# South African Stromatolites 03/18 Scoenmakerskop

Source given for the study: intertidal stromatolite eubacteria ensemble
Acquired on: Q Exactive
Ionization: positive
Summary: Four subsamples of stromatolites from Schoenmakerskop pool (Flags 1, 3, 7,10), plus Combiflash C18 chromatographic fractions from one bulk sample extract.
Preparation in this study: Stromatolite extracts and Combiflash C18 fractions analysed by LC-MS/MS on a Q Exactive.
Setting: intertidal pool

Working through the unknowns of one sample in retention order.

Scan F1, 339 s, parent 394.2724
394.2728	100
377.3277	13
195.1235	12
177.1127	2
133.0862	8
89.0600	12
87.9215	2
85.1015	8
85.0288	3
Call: Composition C24H37NNaO2+; not identified further. This ion alone may not settle the call. (p = 0.98).
Annotated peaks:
394.2728 C24H37NNaO2+ precursor
85.1015 C6H13+
85.0288 C4H5O2+

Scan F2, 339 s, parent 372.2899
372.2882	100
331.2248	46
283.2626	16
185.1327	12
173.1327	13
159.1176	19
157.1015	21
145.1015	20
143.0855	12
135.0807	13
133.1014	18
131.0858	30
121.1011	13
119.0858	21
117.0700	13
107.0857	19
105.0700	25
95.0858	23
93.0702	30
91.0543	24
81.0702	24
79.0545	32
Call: Composition C24H38NO2+; not identified further. (p = 1.00).
Annotated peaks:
372.2882 C24H38NO2+ precursor
283.2626 C18H35O2+ loss of C6H3N
185.1327 C14H17+ loss of C10H21NO2
173.1327 C13H17+ loss of C11H21NO2
159.1176 C12H15+
157.1015 C12H13+
145.1015 C11H13+
143.0855 C11H11+
135.0807 C9H11O+
133.1014 C10H13+
131.0858 C10H11+
121.1011 C9H13+
119.0858 C9H11+
117.0700 C9H9+
107.0857 C8H11+
105.0700 C8H9+
95.0858 C7H11+
93.0702 C7H9+
91.0543 C7H7+
81.0702 C6H9+
79.0545 C6H7+

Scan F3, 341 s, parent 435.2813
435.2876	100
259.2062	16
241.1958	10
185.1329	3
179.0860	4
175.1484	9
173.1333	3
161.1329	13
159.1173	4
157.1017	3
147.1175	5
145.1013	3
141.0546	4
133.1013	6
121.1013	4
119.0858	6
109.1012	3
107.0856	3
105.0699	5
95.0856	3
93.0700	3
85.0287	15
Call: Low-mass fragments fit 173.1333 C13H17+, 161.1329 C12H17+, 159.1173 C12H15+, 157.1017 C12H13+, 147.1175 C11H15+, 145.1013 C11H13+, 133.1013 C10H13+, 121.1013 C9H13+, 119.0858 C9H11+, 109.1012 C8H13+, 107.0856 C8H11+, 105.0699 C8H9+, 95.0856 C7H11+, 93.0700 C7H9+, 85.0287 C4H5O2+. Ranked ion formulas (unconfirmed): C19H39N4O7+ (100% of fragment height). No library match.

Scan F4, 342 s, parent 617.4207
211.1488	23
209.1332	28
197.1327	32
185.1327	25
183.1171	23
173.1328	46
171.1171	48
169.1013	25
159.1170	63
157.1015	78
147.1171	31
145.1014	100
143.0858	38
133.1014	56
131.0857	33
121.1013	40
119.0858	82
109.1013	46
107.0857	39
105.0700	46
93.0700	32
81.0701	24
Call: Likely formula C40H56O5 ([M+H]+, ion C40H57O5+). Class: Prenol lipids. (p = 0.84).
Annotated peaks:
211.1488 C16H19+
209.1332 C16H17+
197.1327 C15H17+
185.1327 C14H17+
183.1171 C14H15+
173.1328 C13H17+
171.1171 C13H15+
169.1013 C13H13+
159.1170 C12H15+
157.1015 C12H13+
147.1171 C11H15+
145.1014 C11H13+
143.0858 C11H11+
133.1014 C10H13+
131.0857 C10H11+
121.1013 C9H13+
119.0858 C9H11+
109.1013 C8H13+
107.0857 C8H11+
105.0700 C8H9+
93.0700 C7H9+
81.0701 C6H9+

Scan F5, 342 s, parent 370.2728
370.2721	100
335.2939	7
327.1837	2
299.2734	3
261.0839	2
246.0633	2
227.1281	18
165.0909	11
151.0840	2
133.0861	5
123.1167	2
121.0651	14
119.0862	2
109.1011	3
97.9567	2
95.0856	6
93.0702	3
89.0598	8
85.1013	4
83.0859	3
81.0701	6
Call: Tentatively the lipid NAE 20:4 (C22H37NO2, [M+Na]+). This ion alone may not settle the call. (p = 0.59).
Annotated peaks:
370.2721 C22H37NNaO2+ precursor
299.2734 C22H35+ loss of H2NNaO2
227.1281 C13H18NNaO+•
165.0909 C10H13O2+
123.1167 C9H15+
121.0651 C8H9O+
119.0862 C9H11+
109.1011 C8H13+
95.0856 C7H11+
93.0702 C7H9+
85.1013 C6H13+
83.0859 C6H11+
81.0701 C6H9+

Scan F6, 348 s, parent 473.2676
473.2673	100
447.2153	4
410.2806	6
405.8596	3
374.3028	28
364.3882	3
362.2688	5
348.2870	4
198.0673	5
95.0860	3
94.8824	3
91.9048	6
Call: Ion formula probably C29H38NaO4+. This ion alone may not settle the call.

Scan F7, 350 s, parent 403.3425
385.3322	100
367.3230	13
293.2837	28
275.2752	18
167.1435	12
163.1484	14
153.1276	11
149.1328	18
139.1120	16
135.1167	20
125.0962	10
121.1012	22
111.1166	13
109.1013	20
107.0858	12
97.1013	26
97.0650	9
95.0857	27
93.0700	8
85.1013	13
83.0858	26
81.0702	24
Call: Probably MG 20:0;O, C23H46O5, as [M+H]+. (p = 0.73).
Annotated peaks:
385.3322 C23H45O4+ loss of H2O
367.3230 C23H43O3+ loss of 2 H2O
293.2837 C20H37O+ loss of C3H10O4
167.1435 C11H19O+
163.1484 C12H19+
153.1276 C10H17O+
149.1328 C11H17+
139.1120 C9H15O+
135.1167 C10H15+
125.0962 C8H13O+
121.1012 C9H13+
111.1166 C8H15+
109.1013 C8H13+
107.0858 C8H11+
97.1013 C7H13+
97.0650 C6H9O+
95.0857 C7H11+
93.0700 C7H9+
85.1013 C6H13+
83.0858 C6H11+
81.0702 C6H9+

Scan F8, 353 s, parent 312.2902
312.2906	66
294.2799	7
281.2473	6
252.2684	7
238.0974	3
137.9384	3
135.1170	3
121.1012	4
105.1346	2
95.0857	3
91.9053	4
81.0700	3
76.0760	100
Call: Tentatively the lipid FA 16:1 amide of isopropanolamine (C19H37NO2, [M+H]+). (p = 0.74).
Annotated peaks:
312.2906 C19H38NO2+ precursor
294.2799 C19H36NO+ loss of H2O
281.2473 C18H33O2+ loss of CH5N
252.2684 C17H34N+ loss of C2H4O2
76.0760 C3H10NO+

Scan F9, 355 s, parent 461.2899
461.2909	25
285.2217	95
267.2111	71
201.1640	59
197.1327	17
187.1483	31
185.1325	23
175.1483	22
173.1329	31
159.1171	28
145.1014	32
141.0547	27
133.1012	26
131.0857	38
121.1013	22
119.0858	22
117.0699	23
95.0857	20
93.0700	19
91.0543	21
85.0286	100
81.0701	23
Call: Ion formula probably C27H41O6+.
Annotated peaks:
461.2909 C27H41O6+ precursor
285.2217 C20H29O+ loss of C7H12O5
267.2111 C20H27+ loss of C7H14O6
201.1640 C15H21+
197.1327 C15H17+
187.1483 C14H19+
185.1325 C14H17+
175.1483 C13H19+
173.1329 C13H17+
159.1171 C12H15+
145.1014 C11H13+
141.0547 C7H9O3+
133.1012 C10H13+
131.0857 C10H11+
121.1013 C9H13+
119.0858 C9H11+
117.0699 C9H9+
95.0857 C7H11+
93.0700 C7H9+
91.0543 C7H7+
85.0286 C4H5O2+
81.0701 C6H9+

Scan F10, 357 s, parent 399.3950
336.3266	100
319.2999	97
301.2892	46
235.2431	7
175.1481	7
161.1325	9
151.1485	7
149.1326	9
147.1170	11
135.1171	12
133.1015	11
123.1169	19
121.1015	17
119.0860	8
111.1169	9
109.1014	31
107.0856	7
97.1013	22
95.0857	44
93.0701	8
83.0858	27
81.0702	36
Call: Low-mass fragments fit 161.1325 C12H17+, 151.1485 C11H19+, 149.1326 C11H17+, 147.1170 C11H15+, 135.1171 C10H15+, 133.1015 C10H13+, 123.1169 C9H15+, 121.1015 C9H13+, 119.0860 C9H11+, 111.1169 C8H15+, 109.1014 C8H13+, 107.0856 C8H11+, 97.1013 C7H13+, 95.0857 C7H11+, 93.0701 C7H9+, 83.0858 C6H11+, 81.0702 C6H9+. Ranked ion formulas (unconfirmed): C24H51N2O2+ (82% of fragment height). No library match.

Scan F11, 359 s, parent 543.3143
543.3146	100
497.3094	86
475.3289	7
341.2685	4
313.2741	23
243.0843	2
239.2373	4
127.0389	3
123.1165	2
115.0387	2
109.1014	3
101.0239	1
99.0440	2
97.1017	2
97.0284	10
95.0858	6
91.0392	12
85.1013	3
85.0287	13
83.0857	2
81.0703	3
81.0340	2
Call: Losses from the precursor: CH2O2 to 497.3094. Low-mass fragments fit 97.0284 C5H5O2+, 95.0858 C7H11+, 91.0392 C3H7O3+, 85.0287 C4H5O2+. Ranked ion formulas (unconfirmed): C32H47O5S+ (95% of fragment height); C26H48NaO10+ (100% of fragment height). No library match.

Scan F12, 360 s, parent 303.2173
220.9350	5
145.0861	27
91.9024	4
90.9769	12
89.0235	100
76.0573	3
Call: Tentatively dibutyl 2-butoxybutanedioate, CCCCOC(=O)CC(OCCCC)C(=O)OCCCC (C16H30O5, [M+H]+). (p = 0.57).
Ranked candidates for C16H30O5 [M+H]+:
dibutyl 2-butoxybutanedioate, CCCCOC(=O)CC(OCCCC)C(=O)OCCCC, p=0.57
bis(2-methylpropyl) 2-(2-methylpropoxy)butanedioate, CC(C)COC(=O)CC(OCC(C)C)C(=O)OCC(C)C, p=0.09
other, p=0.34
Annotated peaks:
145.0861 C7H13O3+ loss of C9H18O2
89.0235 C3H5O3+

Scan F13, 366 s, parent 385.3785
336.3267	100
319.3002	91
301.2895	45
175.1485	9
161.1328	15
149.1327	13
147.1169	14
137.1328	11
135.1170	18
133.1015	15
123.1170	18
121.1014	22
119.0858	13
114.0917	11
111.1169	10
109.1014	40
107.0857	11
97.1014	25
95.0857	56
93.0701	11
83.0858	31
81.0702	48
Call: Low-mass fragments fit 161.1328 C12H17+, 149.1327 C11H17+, 147.1169 C11H15+, 137.1328 C10H17+, 135.1170 C10H15+, 133.1015 C10H13+, 123.1170 C9H15+, 121.1014 C9H13+, 119.0858 C9H11+, 114.0917 C6H12NO+, 111.1169 C8H15+, 109.1014 C8H13+, 107.0857 C8H11+, 97.1014 C7H13+, 95.0857 C7H11+, 93.0701 C7H9+, 83.0858 C6H11+, 81.0702 C6H9+. Ranked ion formulas (unconfirmed): C23H49N2O2+ (84% of fragment height). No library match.

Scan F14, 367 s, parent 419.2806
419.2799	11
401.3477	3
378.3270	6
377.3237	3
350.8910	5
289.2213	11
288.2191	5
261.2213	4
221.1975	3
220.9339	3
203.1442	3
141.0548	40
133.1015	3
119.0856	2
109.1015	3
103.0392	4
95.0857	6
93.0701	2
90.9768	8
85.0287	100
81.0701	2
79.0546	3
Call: Ion formula probably C25H39O5+. (p = 0.58).
Annotated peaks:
419.2799 C25H39O5+ precursor
141.0548 C7H9O3+
95.0857 C7H11+
85.0287 C4H5O2+

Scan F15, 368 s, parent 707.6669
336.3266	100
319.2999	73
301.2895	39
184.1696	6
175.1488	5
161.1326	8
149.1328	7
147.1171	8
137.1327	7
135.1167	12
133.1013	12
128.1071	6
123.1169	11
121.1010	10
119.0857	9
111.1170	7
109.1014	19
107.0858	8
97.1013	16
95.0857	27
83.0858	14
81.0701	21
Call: Ranked ion formulas (unconfirmed): C44H87N2O4+ (100% of fragment height). Assuming C44H87N2O4+: fragments: 336.3266 C22H42NO+, 319.2999 C22H39O+, 301.2895 C22H37+, 184.1696 C11H22NO+, 175.1488 C13H19+, 161.1326 C12H17+, 149.1328 C11H17+, 147.1171 C11H15+, 137.1327 C10H17+, 135.1167 C10H15+, 133.1013 C10H13+, 128.1071 C7H14NO+, 123.1169 C9H15+, 121.1010 C9H13+, 119.0857 C9H11+, 111.1170 C8H15+, 109.1014 C8H13+, 107.0858 C8H11+, 97.1013 C7H13+, 95.0857 C7H11+, 83.0858 C6H11+, 81.0701 C6H9+. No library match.

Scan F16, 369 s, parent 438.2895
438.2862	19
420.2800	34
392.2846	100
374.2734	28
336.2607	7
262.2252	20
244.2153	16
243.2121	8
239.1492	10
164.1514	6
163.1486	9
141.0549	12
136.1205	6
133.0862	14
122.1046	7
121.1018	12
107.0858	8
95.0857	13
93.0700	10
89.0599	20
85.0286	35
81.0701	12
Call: Losses from the precursor: H2O to 420.2800, CH2O2 to 392.2846, CH2O2 + H2O to 374.2734. Ranked ion formulas (unconfirmed): C21H44NO6S+ (80% of fragment height). Top candidate: [M+H]+ of C21H43NO6S. Assuming C21H44NO6S+: fragments: 420.2800 C21H42NO5S+, 392.2846 C20H42NO4S+, 374.2734 C20H40NO3S+, 243.2121 C18H27+, 239.1492 C10H23O6+, 163.1486 C12H19+, 141.0549 C7H9O3+, 121.1018 C9H13+, 107.0858 C8H11+, 95.0857 C7H11+, 93.0700 C7H9+, 85.0286 C4H5O2+, 81.0701 C6H9+. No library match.

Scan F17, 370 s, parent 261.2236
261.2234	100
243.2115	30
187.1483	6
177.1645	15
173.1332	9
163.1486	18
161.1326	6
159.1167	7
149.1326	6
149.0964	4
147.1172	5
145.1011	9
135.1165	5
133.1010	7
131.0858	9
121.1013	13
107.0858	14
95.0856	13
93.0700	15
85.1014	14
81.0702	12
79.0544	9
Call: Low-mass fragments fit 173.1332 C13H17+, 163.1486 C12H19+, 149.0964 C10H13O+, 147.1172 C11H15+, 107.0858 C8H11+, 85.1014 C6H13+, 81.0702 C6H9+. Formula: undetermined. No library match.

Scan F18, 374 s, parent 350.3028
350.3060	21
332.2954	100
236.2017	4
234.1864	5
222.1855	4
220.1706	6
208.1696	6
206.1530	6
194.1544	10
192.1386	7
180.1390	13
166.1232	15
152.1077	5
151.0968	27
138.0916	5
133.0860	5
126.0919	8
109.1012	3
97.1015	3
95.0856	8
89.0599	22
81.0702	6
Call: Composition C20H41NNaO2+; not identified further. This ion alone may not settle the call.

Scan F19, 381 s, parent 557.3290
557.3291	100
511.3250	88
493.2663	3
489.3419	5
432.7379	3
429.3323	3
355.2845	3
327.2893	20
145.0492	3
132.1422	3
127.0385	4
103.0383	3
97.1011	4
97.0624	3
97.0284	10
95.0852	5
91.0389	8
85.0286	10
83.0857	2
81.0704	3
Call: Losses from the precursor: CH2O2 to 511.3250. Low-mass fragments fit 97.0284 C5H5O2+, 95.0852 C7H11+, 91.0389 C3H7O3+, 85.0286 C4H5O2+. Formula: undetermined. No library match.

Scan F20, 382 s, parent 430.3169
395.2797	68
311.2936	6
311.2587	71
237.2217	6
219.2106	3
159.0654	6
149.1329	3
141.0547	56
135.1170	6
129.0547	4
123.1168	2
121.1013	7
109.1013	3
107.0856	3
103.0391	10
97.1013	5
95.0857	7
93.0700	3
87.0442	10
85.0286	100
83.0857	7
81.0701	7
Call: Ion formula probably C23H44NO6+.
Annotated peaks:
395.2797 C23H39O5+ loss of H2O + NH3
311.2936 C20H39O2+ loss of C3H5NO4
311.2587 C19H35O3+ loss of C4H9NO3
237.2217 C16H29O+ loss of C7H15NO5
159.0654 C7H11O4+
141.0547 C7H9O3+
135.1170 C10H15+
129.0547 C6H9O3+
121.1013 C9H13+
103.0391 C4H7O3+
97.1013 C7H13+
95.0857 C7H11+
87.0442 C4H7O2+
85.0286 C4H5O2+
83.0857 C6H11+
81.0701 C6H9+

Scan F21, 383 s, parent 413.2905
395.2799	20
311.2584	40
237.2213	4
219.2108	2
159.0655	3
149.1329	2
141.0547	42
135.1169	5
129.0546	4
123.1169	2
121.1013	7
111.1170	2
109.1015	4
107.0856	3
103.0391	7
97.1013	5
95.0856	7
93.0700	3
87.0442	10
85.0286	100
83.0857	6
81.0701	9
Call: Ion formula probably C23H41O6+.
Annotated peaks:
395.2799 C23H39O5+ loss of H2O
311.2584 C19H35O3+ loss of C4H6O3
141.0547 C7H9O3+
135.1169 C10H15+
121.1013 C9H13+
103.0391 C4H7O3+
97.1013 C7H13+
95.0856 C7H11+
87.0442 C4H7O2+
85.0286 C4H5O2+
83.0857 C6H11+
81.0701 C6H9+

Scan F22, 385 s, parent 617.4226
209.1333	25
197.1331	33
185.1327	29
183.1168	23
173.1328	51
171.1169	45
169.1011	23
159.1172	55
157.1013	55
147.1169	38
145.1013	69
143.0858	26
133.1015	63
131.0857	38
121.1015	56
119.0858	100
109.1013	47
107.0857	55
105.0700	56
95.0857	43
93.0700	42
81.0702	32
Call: Ion formula probably C40H57O5+. Class: Prenol lipids. (p = 0.81).
Annotated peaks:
209.1333 C16H17+
197.1331 C15H17+
185.1327 C14H17+
183.1168 C14H15+
173.1328 C13H17+
171.1169 C13H15+
169.1011 C13H13+
159.1172 C12H15+
157.1013 C12H13+
147.1169 C11H15+
145.1013 C11H13+
143.0858 C11H11+
133.1015 C10H13+
131.0857 C10H11+
121.1015 C9H13+
119.0858 C9H11+
109.1013 C8H13+
107.0857 C8H11+
105.0700 C8H9+
95.0857 C7H11+
93.0700 C7H9+
81.0702 C6H9+
